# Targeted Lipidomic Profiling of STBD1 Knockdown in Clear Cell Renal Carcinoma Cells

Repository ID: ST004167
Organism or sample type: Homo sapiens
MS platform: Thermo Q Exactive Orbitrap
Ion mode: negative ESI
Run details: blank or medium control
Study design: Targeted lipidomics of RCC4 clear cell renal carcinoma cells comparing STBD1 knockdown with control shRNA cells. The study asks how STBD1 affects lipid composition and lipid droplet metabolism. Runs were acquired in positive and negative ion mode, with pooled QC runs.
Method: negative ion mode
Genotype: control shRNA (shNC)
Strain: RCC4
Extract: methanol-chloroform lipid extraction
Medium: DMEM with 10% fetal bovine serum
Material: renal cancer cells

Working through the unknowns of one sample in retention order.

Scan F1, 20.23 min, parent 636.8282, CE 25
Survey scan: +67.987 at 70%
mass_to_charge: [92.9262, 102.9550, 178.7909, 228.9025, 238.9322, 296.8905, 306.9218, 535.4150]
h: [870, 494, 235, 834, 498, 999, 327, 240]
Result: Reads as inorganic or metal-containing ion.

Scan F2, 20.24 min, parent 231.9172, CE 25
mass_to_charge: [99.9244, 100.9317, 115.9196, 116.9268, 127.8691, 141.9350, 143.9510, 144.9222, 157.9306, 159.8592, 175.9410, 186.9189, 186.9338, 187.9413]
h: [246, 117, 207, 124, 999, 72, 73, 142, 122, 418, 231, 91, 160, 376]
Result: Reads as inorganic or metal-containing ion. The spectrum may be mixed.

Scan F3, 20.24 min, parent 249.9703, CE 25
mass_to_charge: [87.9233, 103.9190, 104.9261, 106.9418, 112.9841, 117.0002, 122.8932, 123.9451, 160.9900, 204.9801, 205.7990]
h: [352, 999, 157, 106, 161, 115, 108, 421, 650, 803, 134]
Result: Reads as inorganic or metal-containing ion. The spectrum may be mixed.

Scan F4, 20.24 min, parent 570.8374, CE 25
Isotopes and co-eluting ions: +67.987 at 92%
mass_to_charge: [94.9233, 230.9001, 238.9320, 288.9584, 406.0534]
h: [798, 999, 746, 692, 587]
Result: Reads as inorganic or metal-containing ion.

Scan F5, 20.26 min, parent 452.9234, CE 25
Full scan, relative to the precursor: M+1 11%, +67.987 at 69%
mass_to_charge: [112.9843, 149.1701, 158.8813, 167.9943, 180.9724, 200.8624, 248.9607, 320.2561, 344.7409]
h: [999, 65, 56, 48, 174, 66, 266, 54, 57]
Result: Reads as inorganic or metal-containing ion.

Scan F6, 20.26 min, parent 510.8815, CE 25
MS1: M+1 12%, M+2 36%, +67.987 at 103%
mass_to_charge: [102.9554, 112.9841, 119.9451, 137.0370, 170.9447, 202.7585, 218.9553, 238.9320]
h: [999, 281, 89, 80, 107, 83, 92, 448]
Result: Reads as inorganic or metal-containing ion.

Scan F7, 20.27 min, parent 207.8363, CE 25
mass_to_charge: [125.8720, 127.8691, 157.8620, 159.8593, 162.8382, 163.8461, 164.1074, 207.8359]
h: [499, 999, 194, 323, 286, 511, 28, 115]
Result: Reads as inorganic or metal-containing ion.

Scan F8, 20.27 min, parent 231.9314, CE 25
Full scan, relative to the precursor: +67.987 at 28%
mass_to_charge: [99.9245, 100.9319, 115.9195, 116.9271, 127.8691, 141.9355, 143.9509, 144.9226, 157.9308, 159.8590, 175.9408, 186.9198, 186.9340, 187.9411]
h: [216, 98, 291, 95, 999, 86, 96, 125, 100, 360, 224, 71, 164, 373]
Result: Reads as inorganic or metal-containing ion.

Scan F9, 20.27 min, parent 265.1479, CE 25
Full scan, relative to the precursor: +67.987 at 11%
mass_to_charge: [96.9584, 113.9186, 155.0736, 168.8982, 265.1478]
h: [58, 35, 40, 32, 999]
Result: Ion formula probably C12H25O4S-.

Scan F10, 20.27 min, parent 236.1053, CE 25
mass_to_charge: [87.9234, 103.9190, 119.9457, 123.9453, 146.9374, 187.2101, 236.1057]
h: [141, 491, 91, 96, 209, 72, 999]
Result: Reads as inorganic or metal-containing ion. The spectrum may be mixed.

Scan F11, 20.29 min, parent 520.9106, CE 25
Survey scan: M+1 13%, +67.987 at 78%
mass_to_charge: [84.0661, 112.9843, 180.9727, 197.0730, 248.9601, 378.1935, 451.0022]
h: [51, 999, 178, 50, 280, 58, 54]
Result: Reads as inorganic or metal-containing ion.

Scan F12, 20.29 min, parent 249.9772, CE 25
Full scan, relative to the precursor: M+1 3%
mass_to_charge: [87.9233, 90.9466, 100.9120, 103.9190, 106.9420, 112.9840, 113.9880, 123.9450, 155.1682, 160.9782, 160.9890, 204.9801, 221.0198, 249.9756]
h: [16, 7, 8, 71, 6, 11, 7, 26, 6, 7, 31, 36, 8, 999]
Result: Reads as inorganic or metal-containing ion.

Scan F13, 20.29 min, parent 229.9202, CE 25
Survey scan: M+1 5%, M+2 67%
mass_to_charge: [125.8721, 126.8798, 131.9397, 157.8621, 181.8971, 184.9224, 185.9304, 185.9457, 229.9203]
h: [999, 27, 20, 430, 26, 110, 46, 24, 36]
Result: Reads as inorganic or metal-containing ion.

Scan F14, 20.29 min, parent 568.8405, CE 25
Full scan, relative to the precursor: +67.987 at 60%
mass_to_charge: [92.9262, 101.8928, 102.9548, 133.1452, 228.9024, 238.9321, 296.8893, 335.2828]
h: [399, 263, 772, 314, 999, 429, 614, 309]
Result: Reads as inorganic or metal-containing ion.

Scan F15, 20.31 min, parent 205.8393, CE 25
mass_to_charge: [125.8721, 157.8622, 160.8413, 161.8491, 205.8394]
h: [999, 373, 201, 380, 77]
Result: Reads as inorganic or metal-containing ion.

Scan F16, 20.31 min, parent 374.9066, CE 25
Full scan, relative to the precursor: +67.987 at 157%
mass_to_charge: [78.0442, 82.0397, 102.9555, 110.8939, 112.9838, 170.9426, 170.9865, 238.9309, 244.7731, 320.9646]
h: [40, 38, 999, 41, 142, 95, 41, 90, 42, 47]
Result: Probably not a sample metabolite as such: salt cluster ion, C5H5O10ClNa5-.

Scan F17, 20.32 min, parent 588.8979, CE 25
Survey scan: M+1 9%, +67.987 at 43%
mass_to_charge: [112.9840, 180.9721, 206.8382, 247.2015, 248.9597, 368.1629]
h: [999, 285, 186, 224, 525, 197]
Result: Reads as inorganic or metal-containing ion.

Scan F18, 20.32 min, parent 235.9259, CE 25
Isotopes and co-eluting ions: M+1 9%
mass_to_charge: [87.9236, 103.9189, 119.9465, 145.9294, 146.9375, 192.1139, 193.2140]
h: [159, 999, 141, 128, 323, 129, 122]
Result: Reads as inorganic or metal-containing ion.

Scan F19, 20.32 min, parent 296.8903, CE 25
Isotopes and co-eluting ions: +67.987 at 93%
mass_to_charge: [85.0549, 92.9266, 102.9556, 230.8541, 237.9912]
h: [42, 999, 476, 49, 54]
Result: Reads as inorganic or metal-containing ion.

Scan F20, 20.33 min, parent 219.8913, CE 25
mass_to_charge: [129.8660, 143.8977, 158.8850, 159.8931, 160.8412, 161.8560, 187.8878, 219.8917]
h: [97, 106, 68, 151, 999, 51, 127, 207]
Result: Reads as inorganic or metal-containing ion. The spectrum may be mixed.

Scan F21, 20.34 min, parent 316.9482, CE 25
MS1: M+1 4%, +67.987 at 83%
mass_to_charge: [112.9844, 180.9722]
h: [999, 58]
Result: Reads as inorganic or metal-containing ion.

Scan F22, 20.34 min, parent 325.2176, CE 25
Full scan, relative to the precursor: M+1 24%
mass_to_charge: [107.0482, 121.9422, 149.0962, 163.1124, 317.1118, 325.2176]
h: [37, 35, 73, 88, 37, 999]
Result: C22H29O2-; most likely C22H30O2 as [M-H]-. No structure assigned.
Possible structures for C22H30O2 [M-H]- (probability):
  Cc1cc(Cc2cc(C)cc(C(C)(C)C)c2O)c(O)c(C(C)C)c1 (0.06)
  Cc1cc(O)c(C(C)(C)C)cc1Cc1ccc(O)c(C(C)(C)C)c1 (0.03)
  CC(C)(C)c1ccc(O)c(CCc2cc(C(C)(C)C)ccc2O)c1 (0.03)
  something else (0.88)
Peak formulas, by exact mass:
  m/z 149.0962 C10H13O-
  m/z 163.1124 C11H15O-
  m/z 325.2176 precursor

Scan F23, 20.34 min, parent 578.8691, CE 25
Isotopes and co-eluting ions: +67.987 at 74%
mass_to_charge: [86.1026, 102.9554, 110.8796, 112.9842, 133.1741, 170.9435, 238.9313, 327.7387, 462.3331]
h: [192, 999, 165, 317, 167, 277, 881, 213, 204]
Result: Reads as inorganic or metal-containing ion.

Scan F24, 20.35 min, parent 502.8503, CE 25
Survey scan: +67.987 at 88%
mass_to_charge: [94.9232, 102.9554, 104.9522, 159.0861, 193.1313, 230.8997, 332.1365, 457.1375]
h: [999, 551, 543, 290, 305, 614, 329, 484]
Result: Reads as inorganic or metal-containing ion.

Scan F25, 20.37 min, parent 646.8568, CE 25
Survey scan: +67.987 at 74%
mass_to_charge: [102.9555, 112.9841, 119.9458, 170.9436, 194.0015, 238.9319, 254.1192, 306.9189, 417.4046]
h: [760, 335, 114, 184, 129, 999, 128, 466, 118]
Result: Reads as inorganic or metal-containing ion.

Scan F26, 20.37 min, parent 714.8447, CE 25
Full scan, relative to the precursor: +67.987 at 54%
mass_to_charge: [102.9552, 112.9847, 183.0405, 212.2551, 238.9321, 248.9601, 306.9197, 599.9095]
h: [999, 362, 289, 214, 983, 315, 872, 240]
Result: Probably not a sample metabolite as such: salt cluster ion, C10H10O20ClNa10-.

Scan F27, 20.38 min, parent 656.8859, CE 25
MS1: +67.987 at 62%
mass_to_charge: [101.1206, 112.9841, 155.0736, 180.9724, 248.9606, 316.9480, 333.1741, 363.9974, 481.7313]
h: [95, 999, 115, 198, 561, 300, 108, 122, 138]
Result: Reads as inorganic or metal-containing ion.

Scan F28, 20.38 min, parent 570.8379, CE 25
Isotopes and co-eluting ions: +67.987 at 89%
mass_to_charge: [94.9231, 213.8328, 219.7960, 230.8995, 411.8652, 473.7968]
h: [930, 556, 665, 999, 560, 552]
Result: Reads as inorganic or metal-containing ion.

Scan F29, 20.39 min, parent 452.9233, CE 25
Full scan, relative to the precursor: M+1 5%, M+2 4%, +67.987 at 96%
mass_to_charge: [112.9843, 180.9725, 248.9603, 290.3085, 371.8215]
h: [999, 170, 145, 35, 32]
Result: Reads as inorganic or metal-containing ion.
